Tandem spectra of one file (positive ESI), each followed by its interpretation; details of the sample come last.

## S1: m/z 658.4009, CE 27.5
strong (>30%): 317.268 [C18H37O4+] 299.258 [C18H35O3+] 57.071 [C4H9+]
medium (5-30%): 256.263 [C16H34NO+] 225.222 [C15H29O+] 193.050 [C10H9O4+] 163.060 [C6H11O5+] 149.024 [C8H5O3+] 109.102 [C8H13+] 95.086 [C7H11+] 91.039 [C3H7O3+] 88.076 85.102 [C6H13+] 85.029 [C4H5O2+] 81.070 [C6H9+] 71.086 [C5H11+] 67.055 [C5H7+] 61.029 [C2H5O2+]
Assignment: Best ion formula, uncertain: C30H60NO14+.

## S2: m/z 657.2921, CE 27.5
strong (>30%): 625.266 [C35H37N4O7+ (CH4O lost)] 613.302 [C35H41N4O6+ (CO2 lost)] 597.275
medium (5-30%): 657.297 [precursor] 581.274 538.256 537.251 523.236 [C31H31N4O4+] 521.256 511.272 509.256 508.248 496.245 495.239 435.218 423.217 [C26H31O5+] 422.213 [C29H28NO2+] 421.202
Assignment: C36H41N4O8+; most likely C36H40N4O8 as [M+H]+. No structure assigned. Class: Tetrapyrroles and derivatives. Estimated probability 0.89.

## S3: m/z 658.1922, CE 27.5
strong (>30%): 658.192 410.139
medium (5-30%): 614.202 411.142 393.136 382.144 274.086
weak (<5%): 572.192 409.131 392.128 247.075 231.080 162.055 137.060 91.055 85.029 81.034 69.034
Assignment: Neutral losses: CO2 to 614.202. Tentative formulas, best first: C35H32NO12+, score 0.81. The first would be C35H31NO12 as [M+H]+. Under C35H32NO12+: main product ions: 614.202 C34H32NO10+, 410.139 C26H20NO4+, 382.144 C25H20NO3+, 274.086 C18H12NO2+, 247.075 C17H11O2+, 162.055 C9H8NO2+. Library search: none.

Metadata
Study organism: Musa balbisiana
Acquired on: Q Exactive
Dataset: Reference metabolome of Musa balbisiana, several tissues, redundant spectra removed
